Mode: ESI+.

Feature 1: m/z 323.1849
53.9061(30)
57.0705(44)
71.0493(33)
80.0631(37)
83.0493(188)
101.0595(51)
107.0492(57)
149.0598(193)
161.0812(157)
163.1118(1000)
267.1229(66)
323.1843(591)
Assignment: Best ion formula, uncertain: C18H27O5+. Estimated probability 0.60. Retention time: 7.9 min.
Assigned peaks: m/z 323.1843 precursor; m/z 267.1229 C14H19O5+ (C4H8 lost); m/z 163.1118 C11H15O+; m/z 161.0812 C7H13O4+; m/z 149.0598 C9H9O2+; m/z 107.0492 C7H7O+; m/z 101.0595 C5H9O2+; m/z 83.0493 C5H7O+; m/z 57.0705 C4H9+
Chance of each structure for C18H26O5 [M+H]+: 0.14 CC(C)(C)c1cc(CCC(=O)OCC2(CO)COC2)ccc1O (in silico); 0.86 something else

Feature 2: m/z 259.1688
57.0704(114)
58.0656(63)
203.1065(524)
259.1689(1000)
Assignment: Best ion formula, uncertain: C17H23O2+. Estimated probability 0.83. Retention time: 7.9 min.
Assigned peaks: m/z 259.1689 precursor; m/z 203.1065 C13H15O2+ (C4H8 lost); m/z 57.0704 C4H9+

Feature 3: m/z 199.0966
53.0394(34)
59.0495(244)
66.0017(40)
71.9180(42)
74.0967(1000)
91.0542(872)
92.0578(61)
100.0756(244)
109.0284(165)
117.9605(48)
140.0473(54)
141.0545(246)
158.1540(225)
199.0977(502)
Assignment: C10H15O4+; most likely C10H14O4 as [M+H]+. No structure assigned. Estimated probability 0.82. Retention time: 7.9 min.
Assigned peaks: m/z 199.0977 precursor; m/z 141.0545 C7H9O3+ (C3H6O lost); m/z 109.0284 C6H5O2+ (C4H10O2 lost); m/z 91.0542 C7H7+; m/z 59.0495 C3H7O+

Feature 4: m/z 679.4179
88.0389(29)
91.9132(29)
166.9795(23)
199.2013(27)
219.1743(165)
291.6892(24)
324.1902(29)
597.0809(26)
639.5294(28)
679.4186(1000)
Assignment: Best ion formula, uncertain: C39H60NaO8+. A better scan would help confirm this. Estimated probability 0.73. Retention time: 8.0 min.
Assigned peaks: m/z 679.4186 precursor; m/z 219.1743 C15H23O+; m/z 166.9795 CH4NaO8+
Chance of each structure for C39H60O8 [M+Na]+: 0.23 CC(C)(C)c1cc(CCC(=O)OCC(CO)(CO)COC(=O)CCc2cc(C(C)(C)C)c(O)c(C(C)(C)C)c2)cc(C(C)(C)C)c1O; 0.77 something else

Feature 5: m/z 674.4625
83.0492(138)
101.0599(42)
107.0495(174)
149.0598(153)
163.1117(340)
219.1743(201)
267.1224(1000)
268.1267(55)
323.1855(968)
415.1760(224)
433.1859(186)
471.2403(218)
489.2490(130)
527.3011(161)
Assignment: Likely CC(C)(C)c1cc(CCC(=O)OCC(CO)(CO)COC(=O)CCc2cc(C(C)(C)C)c(O)c(C(C)(C)C)c2)cc(C(C)(C)C)c1O (C39H60O8, [M+NH4]+). Class: Benzene and substituted derivatives. Estimated probability 0.77. Retention time: 8.0 min.
Assigned peaks: m/z 489.2490 C27H37O8+; m/z 433.1859 C23H29O8+; m/z 323.1855 C18H27O5+; m/z 267.1224 C14H19O5+; m/z 219.1743 C15H23O+ from *Cc1cc(C(C)(C)C)c(O)c(C(C)(C)C)c1; m/z 163.1117 C11H15O+; m/z 149.0598 C9H9O2+; m/z 107.0495 C7H7O+ hydroxybenzyl; m/z 101.0599 C5H9O2+; m/z 83.0492 C5H7O+
Chance of each structure for C39H60O8 [M+NH4]+: 0.77 CC(C)(C)c1cc(CCC(=O)OCC(CO)(CO)COC(=O)CCc2cc(C(C)(C)C)c(O)c(C(C)(C)C)c2)cc(C(C)(C)C)c1O; 0.23 something else

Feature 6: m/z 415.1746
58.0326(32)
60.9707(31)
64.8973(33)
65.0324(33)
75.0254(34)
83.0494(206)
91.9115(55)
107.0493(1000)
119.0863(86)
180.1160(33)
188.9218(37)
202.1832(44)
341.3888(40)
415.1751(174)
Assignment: Best ion formula, uncertain: C23H27O7+. Another ion of the same compound would help confirm this. Estimated probability 0.61. Retention time: 8.0 min.
Assigned peaks: m/z 415.1751 precursor; m/z 119.0863 C9H11+; m/z 107.0493 C7H7O+; m/z 83.0494 C5H7O+

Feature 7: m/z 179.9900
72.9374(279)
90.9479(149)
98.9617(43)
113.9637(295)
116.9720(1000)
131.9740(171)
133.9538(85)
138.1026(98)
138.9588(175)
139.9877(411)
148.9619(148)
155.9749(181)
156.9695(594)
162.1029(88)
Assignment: Reads as inorganic or metal-containing ion. Estimated probability 0.80. Retention time: 8.0 min.

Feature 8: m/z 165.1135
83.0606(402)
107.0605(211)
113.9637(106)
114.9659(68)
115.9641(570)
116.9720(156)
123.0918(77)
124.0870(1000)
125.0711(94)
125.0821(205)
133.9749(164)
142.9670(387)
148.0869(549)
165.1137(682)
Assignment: Best ion formula, uncertain: C8H13N4+. Estimated probability 0.80. Retention time: 8.0 min.
Assigned peaks: m/z 165.1137 precursor; m/z 148.0869 C8H10N3+ (NH3 lost); m/z 125.0821 C5H9N4+ (C3H4 lost); m/z 124.0870 C6H10N3+ (C2H3N lost); m/z 123.0918 C7H11N2+ (CH2N2 lost); m/z 107.0605 C6H7N2+ (C2H6N2 lost); m/z 83.0606 C4H7N2+ (C4H6N2 lost)

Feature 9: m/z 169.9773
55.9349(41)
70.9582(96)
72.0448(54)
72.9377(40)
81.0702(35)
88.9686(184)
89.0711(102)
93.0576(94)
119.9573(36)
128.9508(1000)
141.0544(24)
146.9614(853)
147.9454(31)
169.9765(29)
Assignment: Reads as inorganic or metal-containing ion. Estimated probability 0.80. Retention time: 8.0 min.

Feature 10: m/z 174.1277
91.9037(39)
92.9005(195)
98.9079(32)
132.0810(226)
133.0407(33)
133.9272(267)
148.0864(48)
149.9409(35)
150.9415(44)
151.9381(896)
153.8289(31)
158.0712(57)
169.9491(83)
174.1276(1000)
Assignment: Best ion formula, uncertain: C12H16N+. Retention time: 8.0 min.

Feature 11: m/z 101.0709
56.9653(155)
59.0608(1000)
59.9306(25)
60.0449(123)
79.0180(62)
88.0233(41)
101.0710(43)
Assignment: C4H9N2O+; most likely C4H8N2O as [M+H]+. No structure assigned. Estimated probability 0.78. Retention time: 8.1 min.
Assigned peaks: m/z 101.0710 precursor; m/z 60.0449 C2H6NO+ (C2H3N lost); m/z 59.0608 C2H7N2+ (C2H2O lost)
Chance of each structure for C4H8N2O [M+H]+: 0.19 N-(1-aminoethenyl)acetamide, C=C(N)NC(C)=O; 0.07 N-(methyliminomethyl)acetamide, CN=CNC(C)=O; 0.74 something else

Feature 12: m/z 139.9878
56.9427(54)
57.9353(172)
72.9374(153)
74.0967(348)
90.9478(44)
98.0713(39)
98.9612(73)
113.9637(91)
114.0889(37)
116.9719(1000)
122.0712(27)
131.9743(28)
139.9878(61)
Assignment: Reads as inorganic or metal-containing ion. Estimated probability 0.80. Retention time: 8.1 min.

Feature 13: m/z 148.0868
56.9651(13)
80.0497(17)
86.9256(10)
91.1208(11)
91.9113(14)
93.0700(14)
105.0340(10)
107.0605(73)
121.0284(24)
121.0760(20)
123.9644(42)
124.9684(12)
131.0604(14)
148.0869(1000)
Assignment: The ion is C8H10N3+. Retention time: 8.1 min.

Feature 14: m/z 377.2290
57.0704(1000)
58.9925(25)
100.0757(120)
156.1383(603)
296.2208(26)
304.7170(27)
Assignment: Fragments with one fitting formula: 156.1383 C9H18NO+, 100.0757 C5H10NO+, 57.0704 C4H9+. Retention time: 8.1 min.

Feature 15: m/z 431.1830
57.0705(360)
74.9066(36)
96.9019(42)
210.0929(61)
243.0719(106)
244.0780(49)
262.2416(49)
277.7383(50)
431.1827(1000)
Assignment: Best ion formula, uncertain: C18H36N2NaO2S3+. Estimated probability 0.64. Retention time: 8.2 min.
Assigned peaks: m/z 431.1827 precursor; m/z 210.0929 C9H17NNaOS+; m/z 57.0705 C4H9+
Chance of each structure for C18H36N2O2S3 [M+Na]+: 0.31 S-(dibutylcarbamoyldisulfanyl) N,N-dibutylcarbamothioate, CCCCN(CCCC)C(=O)SSSC(=O)N(CCCC)CCCC; 0.05 CC(C)CN(CC(C)C)C(=O)SSSC(=O)N(CC(C)C)CC(C)C (in silico); 0.64 something else

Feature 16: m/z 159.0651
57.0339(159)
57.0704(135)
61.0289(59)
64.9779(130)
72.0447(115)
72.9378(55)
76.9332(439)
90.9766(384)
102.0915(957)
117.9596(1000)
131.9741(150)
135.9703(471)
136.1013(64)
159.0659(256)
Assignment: Reads as inorganic or metal-containing ion. A better scan would help confirm this. Estimated probability 0.78. Retention time: 8.2 min.

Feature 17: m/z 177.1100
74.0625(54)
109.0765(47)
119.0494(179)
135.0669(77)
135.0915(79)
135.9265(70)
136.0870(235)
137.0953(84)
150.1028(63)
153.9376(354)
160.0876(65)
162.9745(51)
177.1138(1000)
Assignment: Fragments with one fitting formula: 109.0765 C6H9N2+. Retention time: 8.2 min.

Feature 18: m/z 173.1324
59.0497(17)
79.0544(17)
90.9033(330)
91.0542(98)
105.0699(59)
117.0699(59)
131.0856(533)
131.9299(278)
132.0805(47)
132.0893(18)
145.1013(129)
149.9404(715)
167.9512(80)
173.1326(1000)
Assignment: The ion is C13H17+. Retention time: 8.2 min.

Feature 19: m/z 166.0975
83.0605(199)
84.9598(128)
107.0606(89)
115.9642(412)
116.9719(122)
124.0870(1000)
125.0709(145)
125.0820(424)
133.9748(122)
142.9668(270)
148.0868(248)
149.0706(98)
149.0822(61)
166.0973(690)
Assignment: Best ion formula, uncertain: C8H12N3O+. Estimated probability 0.68. Retention time: 8.3 min.
Assigned peaks: m/z 166.0973 precursor; m/z 149.0706 C8H9N2O+ (NH3 lost); m/z 148.0868 C8H10N3+ (H2O lost); m/z 125.0709 C6H9N2O+ (C2H3N lost); m/z 124.0870 C6H10N3+ (C2H2O lost); m/z 107.0606 C6H7N2+ (C2H5NO lost); m/z 83.0605 C4H7N2+ (C4H5NO lost)
Chance of each structure for C8H11N3O [M+H]+: 0.04 N-(4,6-dimethylpyrimidin-2-yl)acetamide, CC(=O)Nc1nc(C)cc(C)n1; 0.03 1-(4,6-dimethyl-1,3,5-triazin-2-yl)propan-2-one, CC(=O)Cc1nc(C)nc(C)n1; 0.03 N-(2,6-dimethylpyrimidin-4-yl)acetamide, CC(=O)Nc1cc(C)nc(C)n1 (in silico); 0.90 something else

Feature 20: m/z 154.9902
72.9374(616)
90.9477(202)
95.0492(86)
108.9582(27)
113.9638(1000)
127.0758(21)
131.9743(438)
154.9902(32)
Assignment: Reads as inorganic or metal-containing ion. Estimated probability 0.80. Retention time: 8.3 min.

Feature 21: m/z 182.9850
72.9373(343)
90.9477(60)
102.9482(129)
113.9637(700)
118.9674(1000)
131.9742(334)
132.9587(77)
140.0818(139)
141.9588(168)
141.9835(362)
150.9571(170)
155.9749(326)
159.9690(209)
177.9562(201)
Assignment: Reads as inorganic or metal-containing ion. Estimated probability 0.80. Retention time: 8.3 min.

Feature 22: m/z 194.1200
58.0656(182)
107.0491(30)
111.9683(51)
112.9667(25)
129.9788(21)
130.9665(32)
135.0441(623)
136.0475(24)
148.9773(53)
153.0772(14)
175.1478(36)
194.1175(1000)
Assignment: C11H16NO2+; most likely C11H15NO2 as [M+H]+. No structure assigned. Estimated probability 0.86. Retention time: 8.3 min.
Assigned peaks: m/z 194.1175 precursor; m/z 135.0441 C8H7O2+ (C3H9N lost); m/z 107.0491 C7H7O+ (C4H9NO lost); m/z 58.0656 C3H8N+
Chance of each structure for C11H15NO2 [M+H]+: 0.35 Butyl 4-aminobenzoate, CCCCOC(=O)c1ccc(N)cc1; 0.04 pentyl pyridine-4-carboxylate, CCCCCOC(=O)c1ccncc1; 0.61 something else

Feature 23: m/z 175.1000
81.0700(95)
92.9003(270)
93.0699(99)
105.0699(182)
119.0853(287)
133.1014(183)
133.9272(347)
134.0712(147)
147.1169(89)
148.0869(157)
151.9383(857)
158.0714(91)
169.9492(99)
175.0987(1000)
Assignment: Fragments with one fitting formula: 133.1014 C10H13+, 119.0853 C9H11+, 105.0699 C8H9+, 81.0700 C6H9+. Retention time: 8.3 min.

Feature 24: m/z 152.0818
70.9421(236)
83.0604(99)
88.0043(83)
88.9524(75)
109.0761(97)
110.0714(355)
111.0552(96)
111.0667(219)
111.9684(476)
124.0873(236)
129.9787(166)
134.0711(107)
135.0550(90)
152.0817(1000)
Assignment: Best ion formula, uncertain: C7H10N3O+. A better scan would help confirm this. Retention time: 8.3 min.

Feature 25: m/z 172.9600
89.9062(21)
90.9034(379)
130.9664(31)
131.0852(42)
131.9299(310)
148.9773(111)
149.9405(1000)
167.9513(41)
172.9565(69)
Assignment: Reads as inorganic or metal-containing ion. Estimated probability 0.80. Retention time: 8.3 min.

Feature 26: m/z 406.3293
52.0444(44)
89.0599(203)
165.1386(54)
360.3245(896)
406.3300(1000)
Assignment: The ion is C23H45NNaO3+. A better scan would help confirm this. Estimated probability 0.90. Retention time: 8.3 min.
Assigned peaks: m/z 406.3300 precursor; m/z 360.3245 C22H43NNaO+ (CH2O2 lost)
Chance of each structure for C23H45NO3 [M+Na]+: 0.23 Serinolamide A, CCCCCCCCCCCCCC=CCCC(=O)N(C)C(CO)COC; 0.77 something else

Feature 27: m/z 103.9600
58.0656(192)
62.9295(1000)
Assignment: Reads as inorganic or metal-containing ion. A better scan would help confirm this. Estimated probability 0.78. Retention time: 8.4 min.

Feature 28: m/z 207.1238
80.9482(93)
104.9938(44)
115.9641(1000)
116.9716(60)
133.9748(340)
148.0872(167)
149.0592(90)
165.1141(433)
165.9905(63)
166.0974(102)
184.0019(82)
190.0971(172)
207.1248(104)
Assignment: The ion is C10H15N4O+. A better scan would help confirm this. Much of the strong signal is not assigned to this ion. Retention time: 8.4 min.

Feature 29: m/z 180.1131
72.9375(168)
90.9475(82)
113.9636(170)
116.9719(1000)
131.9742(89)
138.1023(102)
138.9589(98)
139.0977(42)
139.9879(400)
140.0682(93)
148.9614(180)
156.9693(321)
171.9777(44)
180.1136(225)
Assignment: Best ion formula, uncertain: C9H14N3O+. The call may need more than this one scan. Much of the strong signal is not assigned to this ion. Retention time: 8.4 min.

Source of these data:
Organism: Homo sapiens
Instrument: Q Exactive
Preparation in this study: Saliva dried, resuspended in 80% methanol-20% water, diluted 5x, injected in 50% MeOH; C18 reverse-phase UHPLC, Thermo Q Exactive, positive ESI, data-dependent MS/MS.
Extract: 80% methanol
Material: saliva
Time: 19:00 h
Dataset: SEED - Saliva Dataset
